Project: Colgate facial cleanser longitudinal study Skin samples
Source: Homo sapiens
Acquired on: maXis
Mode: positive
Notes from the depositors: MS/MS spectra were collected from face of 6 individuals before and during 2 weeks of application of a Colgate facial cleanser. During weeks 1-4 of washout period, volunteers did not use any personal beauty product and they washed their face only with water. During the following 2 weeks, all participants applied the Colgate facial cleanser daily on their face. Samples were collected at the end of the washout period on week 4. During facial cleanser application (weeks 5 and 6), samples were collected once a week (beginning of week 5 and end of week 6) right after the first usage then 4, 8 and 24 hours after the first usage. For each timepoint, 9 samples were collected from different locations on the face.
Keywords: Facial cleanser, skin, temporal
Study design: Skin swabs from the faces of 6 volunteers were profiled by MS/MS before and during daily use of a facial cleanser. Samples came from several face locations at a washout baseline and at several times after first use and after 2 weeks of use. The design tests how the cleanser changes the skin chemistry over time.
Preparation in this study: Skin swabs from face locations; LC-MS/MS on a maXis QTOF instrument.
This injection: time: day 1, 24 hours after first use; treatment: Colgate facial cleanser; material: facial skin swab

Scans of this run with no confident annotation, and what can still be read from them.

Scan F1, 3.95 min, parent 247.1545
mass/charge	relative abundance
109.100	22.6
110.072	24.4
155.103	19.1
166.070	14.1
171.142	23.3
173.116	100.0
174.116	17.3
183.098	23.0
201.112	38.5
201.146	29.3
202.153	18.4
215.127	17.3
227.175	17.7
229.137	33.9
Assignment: Composition C12H23O5+; not identified further. This scan alone may not settle the call.

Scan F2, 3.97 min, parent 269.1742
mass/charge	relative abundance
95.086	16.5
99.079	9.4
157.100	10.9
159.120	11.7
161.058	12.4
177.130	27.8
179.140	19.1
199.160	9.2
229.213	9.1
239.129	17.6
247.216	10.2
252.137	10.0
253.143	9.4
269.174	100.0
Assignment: Likely formula C15H24O4 ([M+H]+, ion C15H25O4+).

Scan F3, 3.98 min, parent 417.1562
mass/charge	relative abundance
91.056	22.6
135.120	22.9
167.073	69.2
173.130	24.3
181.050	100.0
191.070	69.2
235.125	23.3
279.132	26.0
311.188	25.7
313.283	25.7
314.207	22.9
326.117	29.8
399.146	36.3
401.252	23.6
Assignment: Precursor loses H2O to 399.146. Candidate ion formulas, none certain: C20H22FN4O5+ (score 0.69, explains 61%). Top candidate: [M+H]+ of C20H21FN4O5. Assuming C20H22FN4O5+: main product ions: 399.146 C20H20FN4O4+, 279.132 C18H16FN2+, 191.070 C11H11O3+. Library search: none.

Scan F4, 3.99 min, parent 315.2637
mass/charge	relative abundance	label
212.200	100.0	C13H26NO+ (loss of C4H9NO2)
213.204	12.7
315.263	23.2	C17H35N2O3+ (precursor)
Assignment: [M+H]+ of C17H34N2O3; best candidate, uncertain: 2-[3-(decanoylamino)propyl-dimethylazaniumyl]acetate, CCCCCCCCCC(=O)NCCC[N+](C)(C)CC(=O)[O-].
Ranked candidates for C17H34N2O3 [M+H]+: 2-[3-(decanoylamino)propyl-dimethylazaniumyl]acetate, CCCCCCCCCC(=O)NCCC[N+](C)(C)CC(=O)[O-], p=0.54 | something else, p=0.46

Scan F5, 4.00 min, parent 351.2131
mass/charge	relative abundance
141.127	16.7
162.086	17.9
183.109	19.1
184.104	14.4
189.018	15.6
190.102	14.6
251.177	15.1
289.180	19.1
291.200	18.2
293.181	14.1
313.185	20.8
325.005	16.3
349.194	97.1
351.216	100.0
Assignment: Ion formula probably C20H31O5+. This scan alone may not settle the call. Some main peaks are unassigned, so the spectrum may be mixed.

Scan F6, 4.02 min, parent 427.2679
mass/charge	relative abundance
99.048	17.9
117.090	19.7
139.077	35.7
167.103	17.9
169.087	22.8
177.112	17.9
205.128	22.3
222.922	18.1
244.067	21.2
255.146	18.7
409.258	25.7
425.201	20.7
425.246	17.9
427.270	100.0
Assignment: Precursor loses H2O to 409.258. No confident formula. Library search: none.

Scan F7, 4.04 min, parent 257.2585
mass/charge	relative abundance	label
105.036	2.0
111.085	1.2
163.076	12.5
212.200	48.0	C13H26NO+ (loss of C2H7N)
213.204	8.1
257.258	100.0	C15H33N2O+ (precursor)
Assignment: [M+H]+ of C15H32N2O, probably N-[3-(dimethylamino)propyl]decanamide, CCCCCCCCCC(=O)NCCCN(C)C.
Ranked candidates for C15H32N2O [M+H]+: N-[3-(dimethylamino)propyl]decanamide, CCCCCCCCCC(=O)NCCCN(C)C, p=0.70 | something else, p=0.30

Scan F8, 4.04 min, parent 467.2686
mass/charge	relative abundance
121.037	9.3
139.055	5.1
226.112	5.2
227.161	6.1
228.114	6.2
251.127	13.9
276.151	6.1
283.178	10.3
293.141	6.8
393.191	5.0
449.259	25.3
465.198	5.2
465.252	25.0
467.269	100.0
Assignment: Precursor loses H2O to 449.259. Candidate ion formulas, none certain: C23H39N4O4S+ (score 0.19, explains 83%). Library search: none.

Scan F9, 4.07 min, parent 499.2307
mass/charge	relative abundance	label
85.066	6.9	C5H9O+
96.093	7.3
152.039	6.7
153.095	7.2
161.102	7.9
183.066	13.0	C9H11O4+
209.048	6.8
225.076	6.6	C11H13O5+
261.110	100.0	C13H18NaO4+
262.115	11.7
272.102	6.9
309.133	7.8
461.308	11.4
479.329	8.3
Assignment: Ion formula probably C26H36NaO8+. This scan alone may not settle the call.

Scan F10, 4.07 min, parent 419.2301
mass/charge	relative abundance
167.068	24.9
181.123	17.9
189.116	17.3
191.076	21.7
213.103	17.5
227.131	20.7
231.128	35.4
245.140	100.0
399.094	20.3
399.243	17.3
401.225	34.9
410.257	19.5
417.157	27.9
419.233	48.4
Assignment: Ion formula probably C20H35O9+. This scan alone may not settle the call. Some main peaks are unassigned, so the spectrum may be mixed.

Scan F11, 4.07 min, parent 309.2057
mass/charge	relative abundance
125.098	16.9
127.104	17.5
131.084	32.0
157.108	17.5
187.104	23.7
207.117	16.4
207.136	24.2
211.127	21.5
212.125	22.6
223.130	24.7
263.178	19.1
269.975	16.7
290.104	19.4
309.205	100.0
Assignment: Composition C18H29O4+; not identified further. Some main peaks are unassigned, so the spectrum may be mixed.

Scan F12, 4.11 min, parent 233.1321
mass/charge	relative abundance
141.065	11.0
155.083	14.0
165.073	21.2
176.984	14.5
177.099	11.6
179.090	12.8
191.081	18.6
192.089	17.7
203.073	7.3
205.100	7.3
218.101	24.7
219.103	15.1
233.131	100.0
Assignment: Composition C18H17+; not identified further. This scan alone may not settle the call.

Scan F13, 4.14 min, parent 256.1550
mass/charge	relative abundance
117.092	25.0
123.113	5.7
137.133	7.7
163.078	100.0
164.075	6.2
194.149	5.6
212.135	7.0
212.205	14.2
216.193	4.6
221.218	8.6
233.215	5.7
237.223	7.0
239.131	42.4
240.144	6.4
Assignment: Ion formula probably C13H22NO4+. This scan alone may not settle the call. Some main peaks are unassigned, so the spectrum may be mixed.

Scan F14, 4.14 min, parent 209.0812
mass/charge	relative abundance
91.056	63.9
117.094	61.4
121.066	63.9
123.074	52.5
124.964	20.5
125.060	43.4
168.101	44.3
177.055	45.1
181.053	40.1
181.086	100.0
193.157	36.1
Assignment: Precursor loses CO to 181.086, CH4O to 177.055. Candidate ion formulas, none certain: C11H13O4+ (score 0.75, explains 50%). Assuming C11H13O4+: fragment formulas: 181.086 C10H13O3+, 177.055 C10H9O3+, 125.060 C7H9O2+, 121.066 C8H9O+, 91.056 C7H7+. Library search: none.

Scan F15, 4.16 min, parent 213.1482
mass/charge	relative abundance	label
81.071	10.8	C6H9+ (loss of C6H12O3)
91.055	10.3	C7H7+ (loss of C5H14O3)
93.075	10.9
97.100	14.1	C7H13+ (loss of C5H8O3)
117.071	24.2	C9H9+ (loss of C3H12O3)
121.071	8.4
149.133	34.2	C11H17+ (loss of CH2O2 + H2O)
159.116	43.5	C12H15+ (loss of 3 H2O)
160.121	9.5
167.144	14.2	C11H19O+ (loss of CH2O2)
177.125	18.6
195.136	100.0
196.145	18.6
213.146	40.1	C12H21O3+ (precursor)
Assignment: Likely formula C12H20O3 ([M+H]+, ion C12H21O3+).
Ranked candidates: Dodecanedioic acid, O=C(O)CCCCCCCCCCC(=O)O as [M+H-H2O]+, p=0.17 | oxacyclotridecane-2,9-dione, O=C1CCCCCCC(=O)OCCCC1 as [M+H]+, p=0.05 | something else, p=0.78

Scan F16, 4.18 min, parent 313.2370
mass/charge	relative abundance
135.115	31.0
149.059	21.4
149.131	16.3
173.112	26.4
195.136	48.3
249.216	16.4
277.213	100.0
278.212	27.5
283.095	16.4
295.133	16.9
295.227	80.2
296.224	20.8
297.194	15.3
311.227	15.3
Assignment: Ion formula probably C18H33O4+. Some main peaks are unassigned, so the spectrum may be mixed.

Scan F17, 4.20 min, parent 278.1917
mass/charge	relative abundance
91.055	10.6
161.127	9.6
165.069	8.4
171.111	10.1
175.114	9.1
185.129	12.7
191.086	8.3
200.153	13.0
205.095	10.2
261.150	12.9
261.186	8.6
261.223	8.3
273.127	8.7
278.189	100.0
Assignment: Composition C20H24N+; not identified further. This scan alone may not settle the call.

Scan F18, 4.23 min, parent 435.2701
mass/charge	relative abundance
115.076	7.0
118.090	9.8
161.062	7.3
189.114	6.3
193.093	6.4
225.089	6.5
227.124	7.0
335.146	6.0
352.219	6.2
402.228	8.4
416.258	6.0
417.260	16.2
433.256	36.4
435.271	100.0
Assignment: Ion formula probably C25H39O6+. This scan alone may not settle the call.

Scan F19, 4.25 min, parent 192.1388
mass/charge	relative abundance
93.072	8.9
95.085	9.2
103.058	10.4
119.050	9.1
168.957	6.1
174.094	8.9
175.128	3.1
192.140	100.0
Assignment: Ion formula probably C12H18NO+.

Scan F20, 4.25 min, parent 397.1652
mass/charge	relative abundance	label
123.043	9.3
163.038	16.8
167.110	10.7
175.040	63.6	C10H7O3+
176.045	11.0
187.112	8.5	C13H15O+
245.116	92.4	C15H17O3+ (loss of C8H8O3)
273.194	9.9
327.089	23.2	C18H15O6+ (loss of C5H10)
367.101	9.3
377.227	9.2
379.250	9.9
395.279	12.2
397.163	100.0	C23H25O6+ (precursor)
Assignment: Ion formula probably C23H25O6+. This scan alone may not settle the call.

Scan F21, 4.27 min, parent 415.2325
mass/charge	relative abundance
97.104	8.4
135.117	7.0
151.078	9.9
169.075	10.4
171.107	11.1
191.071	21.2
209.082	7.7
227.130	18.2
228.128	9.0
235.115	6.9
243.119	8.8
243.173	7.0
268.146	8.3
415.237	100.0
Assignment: Composition C21H35O8+; not identified further. This ion alone may not settle the call.

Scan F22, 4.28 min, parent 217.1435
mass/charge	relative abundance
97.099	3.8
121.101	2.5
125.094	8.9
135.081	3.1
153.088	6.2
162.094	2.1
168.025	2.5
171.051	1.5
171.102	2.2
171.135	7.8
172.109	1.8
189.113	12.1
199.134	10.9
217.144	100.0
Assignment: Composition C11H21O4+; not identified further. This scan alone may not settle the call.

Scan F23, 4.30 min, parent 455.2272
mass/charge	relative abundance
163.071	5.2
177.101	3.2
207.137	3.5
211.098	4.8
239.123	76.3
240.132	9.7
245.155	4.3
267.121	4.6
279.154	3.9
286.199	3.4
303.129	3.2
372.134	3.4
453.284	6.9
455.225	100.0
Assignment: Ion formula probably C21H36NaO9+. This ion alone may not settle the call.

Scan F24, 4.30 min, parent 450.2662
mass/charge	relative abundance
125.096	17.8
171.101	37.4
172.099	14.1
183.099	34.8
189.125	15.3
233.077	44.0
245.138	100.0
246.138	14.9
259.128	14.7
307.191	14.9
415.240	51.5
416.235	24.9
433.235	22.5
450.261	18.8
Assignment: Composition C21H40NO9+; not identified further. This scan alone may not settle the call.

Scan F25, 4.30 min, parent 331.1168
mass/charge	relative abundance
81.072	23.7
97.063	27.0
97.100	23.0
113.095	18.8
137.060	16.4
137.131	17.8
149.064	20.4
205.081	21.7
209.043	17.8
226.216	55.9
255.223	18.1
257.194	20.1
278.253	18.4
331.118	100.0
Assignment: Ion formula probably C18H19O6+. This spectrum alone may not be enough to confirm it.

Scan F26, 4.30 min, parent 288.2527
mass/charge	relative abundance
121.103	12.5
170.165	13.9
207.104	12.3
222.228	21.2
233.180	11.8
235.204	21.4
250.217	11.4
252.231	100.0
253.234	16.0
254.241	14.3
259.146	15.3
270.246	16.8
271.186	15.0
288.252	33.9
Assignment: Ion formula probably C16H34NO3+.

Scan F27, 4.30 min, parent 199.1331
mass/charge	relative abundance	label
93.069	27.4	C7H9+ (loss of C4H10O3)
97.099	12.1
100.050	12.7
102.092	13.5
121.099	11.9
125.097	100.0	C8H13O+ (loss of C3H6O2)
126.100	10.7
135.078	14.5
153.090	20.5	C9H13O2+ (loss of C2H6O)
171.001	13.1
171.139	24.1	C10H19O2+ (loss of CO)
176.977	19.9
181.121	11.1	C11H17O2+ (loss of H2O)
199.136	16.1
Assignment: Likely formula C11H18O3 ([M+H]+, ion C11H19O3+). This scan alone may not settle the call.

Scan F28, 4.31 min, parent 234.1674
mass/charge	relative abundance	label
107.087	13.6	C8H11+ (loss of C3H13NO4)
108.090	9.7
125.098	6.1	C8H13O+ (loss of C3H11NO3)
135.079	10.7
153.092	5.5	C9H13O2+ (loss of C2H11NO2)
171.133	8.7
176.108	6.1
192.092	7.9
199.131	11.2
215.168	6.7
216.139	5.3
217.087	5.1
217.144	100.0	C11H21O4+ (loss of NH3)
218.153	7.2
Assignment: [M+NH4]+ of C11H20O4; best candidate, uncertain: azelaic acid monoethyl ester, CCOC(=O)CCCCCCCC(=O)O. This scan alone may not settle the call.
Ranked candidates for C11H20O4 [M+NH4]+: azelaic acid monoethyl ester, CCOC(=O)CCCCCCCC(=O)O, p=0.59 | something else, p=0.41

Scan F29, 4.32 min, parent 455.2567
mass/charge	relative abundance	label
139.117	9.9
141.092	9.7	C8H13O2+
172.020	8.5
191.091	8.3	C8H15O5+
221.076	8.9
239.127	100.0
249.093	8.9
250.117	10.4
291.098	9.5
293.231	10.7	C15H33O5+ (loss of C7H7NaO3)
315.208	8.3
437.230	9.5
452.300	9.2
453.244	22.6
Assignment: Ion formula probably C22H40NaO8+. This scan alone may not settle the call.
